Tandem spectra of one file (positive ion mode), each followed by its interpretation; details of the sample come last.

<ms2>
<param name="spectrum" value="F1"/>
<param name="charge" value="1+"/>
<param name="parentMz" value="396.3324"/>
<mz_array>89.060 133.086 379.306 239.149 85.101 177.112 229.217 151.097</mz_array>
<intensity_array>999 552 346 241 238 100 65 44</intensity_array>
<label>"C4H9O2+" "C6H13O3+" "C20H43O6+" "C10H23O6+" "C6H13+" "C8H17O4+" "" "C6H15O4+"</label>
</ms2>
[M+NH4]+ of C20H42O6; a weak lead is 2-[2-[2-[2-(2-decoxyethoxy)ethoxy]ethoxy]ethoxy]ethanol, CCCCCCCCCCOCCOCCOCCOCCOCCO or something close to it. Class: Organooxygen compounds. RT = 10.3 min.
Ranked candidates for C20H42O6 [M+NH4]+: 2-[2-[2-[2-(2-decoxyethoxy)ethoxy]ethoxy]ethoxy]ethanol, CCCCCCCCCCOCCOCCOCCOCCOCCO: 0.51; CCCCC(C)CCCCOCCOCCOCCOCCOCCO: 0.06; CCCCCCC(C)CCOCCOCCOCCOCCOCCO: 0.05; CC(C)CCCCCCCOCCOCCOCCOCCOCCO: 0.04; CCCCCC(C)CCCOCCOCCOCCOCCOCCO: 0.04; other: 0.30

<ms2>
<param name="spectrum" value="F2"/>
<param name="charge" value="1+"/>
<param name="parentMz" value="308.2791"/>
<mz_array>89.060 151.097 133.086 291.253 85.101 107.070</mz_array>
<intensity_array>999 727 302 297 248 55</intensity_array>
<label>"" "C6H15O4+" "" "C16H35O4+" "C6H13+" "C4H11O3+"</label>
</ms2>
[M+NH4]+ of C16H34O4; a weak lead is 2-[2-(2-decoxyethoxy)ethoxy]ethanol, CCCCCCCCCCOCCOCCOCCO or something close to it. Class: Organooxygen compounds. RT = 10.3 min.
Ranked candidates for C16H34O4 [M+NH4]+: 2-[2-(2-decoxyethoxy)ethoxy]ethanol, CCCCCCCCCCOCCOCCOCCO: 0.56; 2-[2-[2-(8-methylnonoxy)ethoxy]ethoxy]ethanol, CC(C)CCCCCCCOCCOCCOCCO: 0.11; other: 0.33

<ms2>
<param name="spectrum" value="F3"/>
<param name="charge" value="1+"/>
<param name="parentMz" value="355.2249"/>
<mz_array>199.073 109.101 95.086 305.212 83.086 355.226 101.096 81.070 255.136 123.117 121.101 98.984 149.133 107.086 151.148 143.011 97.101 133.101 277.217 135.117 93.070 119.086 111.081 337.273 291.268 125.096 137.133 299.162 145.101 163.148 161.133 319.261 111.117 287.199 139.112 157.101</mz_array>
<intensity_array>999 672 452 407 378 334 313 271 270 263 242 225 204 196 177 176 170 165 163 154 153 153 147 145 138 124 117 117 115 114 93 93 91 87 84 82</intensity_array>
<label>"C6H16O5P+" "C8H13+" "C7H11+" "" "C6H11+" "precursor" "C6H13O+" "C6H9+" "C10H24O5P+" "C9H15+" "C9H13+" "H4O4P+" "C11H17+" "C8H11+" "C11H19+" "C2H8O5P+" "C7H13+" "C10H13+" "" "C10H15+" "C7H9+" "C9H11+" "C7H11O+" "" "" "C8H13O+" "C10H17+" "C12H28O6P+" "C11H13+" "C12H19+" "C12H17+" "" "C8H15+" "" "C9H15O+" "C12H13+"</label>
</ms2>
C16H36O6P+; most likely C16H35O6P as [M+H]+. No structure assigned. This scan alone may not settle the call. RT = 10.4 min.
Ranked candidates for C16H35O6P [M+H]+: CCCCOCCOP(=O)(OCCCC)OCCOCCCC (in silico): 0.15; other: 0.85

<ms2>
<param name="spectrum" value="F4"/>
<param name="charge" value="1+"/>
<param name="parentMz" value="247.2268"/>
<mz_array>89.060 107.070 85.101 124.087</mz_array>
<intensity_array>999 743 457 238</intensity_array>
<label>"" "C4H11O3+" "C6H13+" ""</label>
</ms2>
[M+H]+ of C14H30O3; a weak lead is 2-(2-decoxyethoxy)ethanol, CCCCCCCCCCOCCOCCO or something close to it. Class: Organooxygen compounds. RT = 10.4 min.
Ranked candidates for C14H30O3 [M+H]+: 2-(2-decoxyethoxy)ethanol, CCCCCCCCCCOCCOCCO: 0.61; 2-[2-(8-methylnonoxy)ethoxy]ethanol, CC(C)CCCCCCCOCCOCCO: 0.05; other: 0.34

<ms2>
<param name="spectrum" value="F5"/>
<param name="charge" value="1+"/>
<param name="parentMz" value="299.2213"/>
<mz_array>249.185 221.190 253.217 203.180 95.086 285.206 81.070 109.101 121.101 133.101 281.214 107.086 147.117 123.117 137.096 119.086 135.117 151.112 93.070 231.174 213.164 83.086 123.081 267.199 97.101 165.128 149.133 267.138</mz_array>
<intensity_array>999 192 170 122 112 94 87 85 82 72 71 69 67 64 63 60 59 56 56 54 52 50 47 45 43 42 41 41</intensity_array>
<label>"C16H25O2+" "C15H25O+" "C16H29O2+" "C15H23+" "C7H11+" "C16H29O4+" "C6H9+" "C8H13+" "C9H13+" "C10H13+" "" "C8H11+" "C11H15+" "C9H15+" "C9H13O+" "C9H11+" "C10H15+" "C10H15O+" "C7H9+" "C16H23O+" "C16H21+" "C6H11+" "C8H11O+" "" "C7H13+" "C11H17O+" "C11H17+" ""</label>
</ms2>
Tentatively the lipid FA 16:2;O2 methyl ester (C17H30O4, [M+H]+). RT = 10.4 min

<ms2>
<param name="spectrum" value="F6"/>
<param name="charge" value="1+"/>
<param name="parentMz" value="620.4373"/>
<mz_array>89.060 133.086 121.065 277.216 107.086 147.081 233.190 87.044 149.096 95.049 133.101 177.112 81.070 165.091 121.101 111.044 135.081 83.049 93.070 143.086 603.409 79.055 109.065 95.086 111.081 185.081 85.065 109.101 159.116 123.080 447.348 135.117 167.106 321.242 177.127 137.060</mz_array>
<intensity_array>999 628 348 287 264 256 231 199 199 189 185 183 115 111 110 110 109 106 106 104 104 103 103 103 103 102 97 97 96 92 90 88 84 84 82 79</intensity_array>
<label>"C4H9O2+" "C6H13O3+" "C8H9O+" "C18H29O2+" "C8H11+" "C10H11O+" "C16H25O+" "C4H7O2+" "C10H13O+" "C6H7O+" "C10H13+" "C8H17O4+" "C6H9+" "C10H13O2+" "C9H13+" "C6H7O2+" "C9H11O+" "C5H7O+" "C7H9+" "C11H11+" "C32H59O10+" "C6H7+" "C7H9O+" "C7H11+" "C7H11O+" "C9H13O4+" "C5H9O+" "C8H13+" "C12H15+" "C8H11O+" "" "C10H15+" "C10H15O2+" "C20H33O3+" "C12H17O+" "C8H9O2+"</label>
</ms2>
[M+NH4]+ of C32H58O10; a weak lead is CCCCCCCCc1ccc(OCCOCCOCCOCCOCCOCCOCCOCCOCCO)cc1 or something close to it. RT = 10.4 min.
Ranked candidates for C32H58O10 [M+NH4]+: CCCCCCCCc1ccc(OCCOCCOCCOCCOCCOCCOCCOCCOCCO)cc1: 0.17; Igepal CA, CC(C)(C)CC(C)(C)c1ccc(OCCOCCOCCOCCOCCOCCOCCOCCOCCO)cc1: 0.17; other: 0.66

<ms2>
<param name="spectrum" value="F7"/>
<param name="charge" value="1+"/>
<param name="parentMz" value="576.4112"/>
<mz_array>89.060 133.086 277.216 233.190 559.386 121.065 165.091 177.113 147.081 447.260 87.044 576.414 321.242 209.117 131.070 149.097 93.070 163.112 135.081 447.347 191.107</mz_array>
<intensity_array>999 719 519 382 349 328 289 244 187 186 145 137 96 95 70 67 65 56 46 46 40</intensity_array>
<label>"C4H9O2+" "C6H13O3+" "C18H29O2+" "C16H25O+" "C30H55O9+" "C8H9O+" "C10H13O2+" "C8H17O4+" "C10H11O+" "C22H39O9+" "C4H7O2+" "precursor" "" "C12H17O3+" "C6H11O3+" "C10H13O+" "C7H9+" "C11H15O+" "C9H11O+" "C28H47O4+" "C12H15O2+"</label>
</ms2>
Tentatively Anapoe-X-114, CC(C)(C)CC(C)(C)c1ccc(OCCOCCOCCOCCOCCOCCOCCOCCO)cc1 (C30H54O9, [M+NH4]+). RT = 10.4 min.
Ranked candidates for C30H54O9 [M+NH4]+: Anapoe-X-114, CC(C)(C)CC(C)(C)c1ccc(OCCOCCOCCOCCOCCOCCOCCOCCO)cc1: 0.53; CCCCCCCCc1ccc(OCCOCCOCCOCCOCCOCCOCCOCCO)cc1: 0.11; other: 0.36

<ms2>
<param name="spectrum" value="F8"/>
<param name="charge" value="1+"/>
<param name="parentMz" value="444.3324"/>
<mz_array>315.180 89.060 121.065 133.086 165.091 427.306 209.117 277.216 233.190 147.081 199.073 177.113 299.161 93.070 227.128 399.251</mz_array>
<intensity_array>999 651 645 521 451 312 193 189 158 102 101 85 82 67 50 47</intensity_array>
<label>"C16H27O6+ (*c1ccc(OCCOCCOCCOCCOCCO)cc1)" "" "C8H9O+" "" "C10H13O2+" "C24H43O6+" "C12H17O3+" "" "C16H25O+ (*CCOc1ccc(C(C)(C)CC(C)(C)C)cc1)" "C10H11O+" "" "" "" "C7H9+" "C12H19O4+" ""</label>
</ms2>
Likely CC(C)(C)CC(C)(C)c1ccc(OCCOCCOCCOCCOCCO)cc1 (C24H42O6, [M+NH4]+). Class: Benzene and substituted derivatives. RT = 10.4 min.
Ranked candidates for C24H42O6 [M+NH4]+: CC(C)(C)CC(C)(C)c1ccc(OCCOCCOCCOCCOCCO)cc1: 0.76; other: 0.24

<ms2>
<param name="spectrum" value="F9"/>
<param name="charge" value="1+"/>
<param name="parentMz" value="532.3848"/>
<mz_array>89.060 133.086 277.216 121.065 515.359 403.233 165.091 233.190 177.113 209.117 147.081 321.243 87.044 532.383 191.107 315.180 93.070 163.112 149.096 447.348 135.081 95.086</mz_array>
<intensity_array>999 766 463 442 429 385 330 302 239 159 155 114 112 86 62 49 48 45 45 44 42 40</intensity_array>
<label>"" "" "C18H29O2+ (*CCOCCOc1ccc(C(C)(C)CC(C)(C)C)cc1)" "C8H9O+" "C28H51O8+" "C20H35O8+ (*c1ccc(OCCOCCOCCOCCOCCOCCOCCO)cc1)" "C10H13O2+" "C16H25O+ (*CCOc1ccc(C(C)(C)CC(C)(C)C)cc1)" "" "C12H17O3+" "C10H11O+" "" "C4H7O2+" "precursor" "C12H15O2+" "C16H27O6+" "C7H9+" "C11H15O+" "C10H13O+" "" "C9H11O+" "C7H11+"</label>
</ms2>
Likely CC(C)(C)CC(C)(C)c1ccc(OCCOCCOCCOCCOCCOCCOCCO)cc1 (C28H50O8, [M+NH4]+). Class: Benzene and substituted derivatives. RT = 10.4 min.
Ranked candidates for C28H50O8 [M+NH4]+: CC(C)(C)CC(C)(C)c1ccc(OCCOCCOCCOCCOCCOCCOCCO)cc1: 0.78; other: 0.22

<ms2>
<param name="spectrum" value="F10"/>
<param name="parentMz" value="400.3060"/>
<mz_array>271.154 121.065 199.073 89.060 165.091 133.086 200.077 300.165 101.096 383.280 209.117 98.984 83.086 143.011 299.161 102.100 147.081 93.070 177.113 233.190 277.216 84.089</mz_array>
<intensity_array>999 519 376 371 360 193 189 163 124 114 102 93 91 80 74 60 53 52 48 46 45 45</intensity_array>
<label>"C14H23O5+" "C8H9O+" "" "" "C10H13O2+" "" "" "" "C6H13O+" "C22H39O5+" "C12H17O3+" "" "C6H11+" "" "" "" "C10H11O+" "C7H9+" "" "" "" ""</label>
</ms2>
[M+NH4]+ of C22H38O5; a weak lead is Triton X-45(n=4), CC(C)(C)CC(C)(C)c1ccc(OCCOCCOCCOCCO)cc1 or something close to it. RT = 10.4 min.
Ranked candidates for C22H38O5 [M+NH4]+: Triton X-45(n=4), CC(C)(C)CC(C)(C)c1ccc(OCCOCCOCCOCCO)cc1: 0.35; other: 0.65

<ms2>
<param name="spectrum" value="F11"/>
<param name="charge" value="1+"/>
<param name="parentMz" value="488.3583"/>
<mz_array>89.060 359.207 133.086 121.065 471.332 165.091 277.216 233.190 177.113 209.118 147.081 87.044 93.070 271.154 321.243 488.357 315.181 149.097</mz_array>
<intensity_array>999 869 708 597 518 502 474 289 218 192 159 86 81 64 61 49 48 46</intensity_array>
<label>"" "C18H31O7+ (*c1ccc(OCCOCCOCCOCCOCCOCCO)cc1)" "" "C8H9O+" "C26H47O7+" "C10H13O2+" "" "C16H25O+ (*CCOc1ccc(C(C)(C)CC(C)(C)C)cc1)" "" "C12H17O3+" "C10H11O+" "C4H7O2+" "C7H9+" "C14H23O5+" "" "precursor" "C16H27O6+" "C10H13O+"</label>
</ms2>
Likely CC(C)(C)CC(C)(C)c1ccc(OCCOCCOCCOCCOCCOCCO)cc1 (C26H46O7, [M+NH4]+). Class: Benzene and substituted derivatives. RT = 10.4 min.
Ranked candidates for C26H46O7 [M+NH4]+: CC(C)(C)CC(C)(C)c1ccc(OCCOCCOCCOCCOCCOCCO)cc1: 0.78; other: 0.22

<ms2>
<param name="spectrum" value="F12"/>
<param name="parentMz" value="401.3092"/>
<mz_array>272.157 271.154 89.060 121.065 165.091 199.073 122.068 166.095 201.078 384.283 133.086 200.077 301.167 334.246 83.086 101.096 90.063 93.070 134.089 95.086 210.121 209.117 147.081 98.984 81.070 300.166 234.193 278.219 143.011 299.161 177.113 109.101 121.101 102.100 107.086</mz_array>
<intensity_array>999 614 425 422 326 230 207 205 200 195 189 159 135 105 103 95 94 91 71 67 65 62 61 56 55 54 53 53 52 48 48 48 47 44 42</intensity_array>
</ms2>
Best ion formula, uncertain: C22H42NO5+. What was isolated is the M+1 isotope of that ion. RT = 10.4 min

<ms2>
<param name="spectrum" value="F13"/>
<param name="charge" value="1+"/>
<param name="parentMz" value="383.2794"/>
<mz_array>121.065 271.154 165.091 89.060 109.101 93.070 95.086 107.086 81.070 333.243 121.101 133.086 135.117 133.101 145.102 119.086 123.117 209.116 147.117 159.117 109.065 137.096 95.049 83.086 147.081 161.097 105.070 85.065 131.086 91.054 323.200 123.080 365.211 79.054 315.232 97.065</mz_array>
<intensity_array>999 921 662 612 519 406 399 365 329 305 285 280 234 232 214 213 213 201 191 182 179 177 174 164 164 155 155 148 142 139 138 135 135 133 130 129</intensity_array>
<label>"C8H9O+" "C14H23O5+" "C10H13O2+" "" "C8H13+" "C7H9+" "C7H11+" "C8H11+" "C6H9+" "C21H33O3+" "C9H13+" "" "C10H15+" "C10H13+" "C11H13+" "C9H11+" "C9H15+" "" "C11H15+" "C12H15+" "C7H9O+" "C9H13O+" "C6H7O+" "C6H11+" "C10H11O+" "C11H13O+" "C8H9+" "C5H9O+" "C10H11+" "C7H7+" "" "C8H11O+" "" "C6H7+" "C21H31O2+" "C6H9O+"</label>
</ms2>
[M+H]+ of C22H38O5; a weak lead is Triton X-45(n=4), CC(C)(C)CC(C)(C)c1ccc(OCCOCCOCCOCCO)cc1 or something close to it. RT = 10.4 min.
Ranked candidates for C22H38O5 [M+H]+: Triton X-45(n=4), CC(C)(C)CC(C)(C)c1ccc(OCCOCCOCCOCCO)cc1: 0.29; other: 0.71

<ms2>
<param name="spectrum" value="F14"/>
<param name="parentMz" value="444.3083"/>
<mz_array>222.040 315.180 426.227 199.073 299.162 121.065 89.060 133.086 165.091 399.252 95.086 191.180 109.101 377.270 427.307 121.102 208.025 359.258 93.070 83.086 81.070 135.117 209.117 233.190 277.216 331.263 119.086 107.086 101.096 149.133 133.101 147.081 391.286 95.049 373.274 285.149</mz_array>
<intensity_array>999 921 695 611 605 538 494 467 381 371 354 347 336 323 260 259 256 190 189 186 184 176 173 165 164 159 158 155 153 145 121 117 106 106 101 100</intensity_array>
<label>"" "" "" "C6H16O5P+" "C12H28O6P+" "C8H9O+" "C4H9O2+" "C6H13O3+" "C10H13O2+" "C18H40O7P+" "C7H11+" "C14H23+" "C8H13+" "" "" "C9H13+" "" "" "C7H9+" "C6H11+" "C6H9+" "C10H15+" "C12H17O3+" "C16H25O+" "C18H29O2+" "" "C9H11+" "C8H11+" "C6H13O+" "C11H17+" "C10H13+" "C10H11O+" "" "C6H7O+" "" ""</label>
</ms2>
Best ion formula, uncertain: C20H47NO7P+. This scan alone may not settle the call. RT = 10.4 min

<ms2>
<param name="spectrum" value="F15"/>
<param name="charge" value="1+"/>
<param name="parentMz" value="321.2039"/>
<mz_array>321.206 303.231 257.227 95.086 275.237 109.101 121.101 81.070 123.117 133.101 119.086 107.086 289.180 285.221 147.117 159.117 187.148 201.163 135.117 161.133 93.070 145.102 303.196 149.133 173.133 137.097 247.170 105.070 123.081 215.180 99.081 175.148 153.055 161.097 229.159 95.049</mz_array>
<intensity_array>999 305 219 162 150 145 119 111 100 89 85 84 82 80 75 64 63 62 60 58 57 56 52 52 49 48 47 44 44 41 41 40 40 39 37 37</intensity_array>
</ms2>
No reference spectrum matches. Formula: undetermined. Low-mass fragments fit 149.133 C11H17+, 137.097 C9H13O+, 135.117 C10H15+, 123.117 C9H15+, 123.081 C8H11O+, 121.101 C9H13+, 119.086 C9H11+, 109.101 C8H13+, 107.086 C8H11+, 105.070 C8H9+, 99.081 C6H11O+, 95.086 C7H11+, 95.049 C6H7O+, 93.070 C7H9+, 81.070 C6H9+. RT = 10.5 min

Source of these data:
Source given for the study: environmental samples
Acquired on: Q-Exactive
Preparation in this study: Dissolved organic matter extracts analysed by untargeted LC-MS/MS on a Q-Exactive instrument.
Method: Q-Exactive LC-MS/MS
Material: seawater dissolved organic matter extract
Dataset: DOM Scripps Pier - 02162016
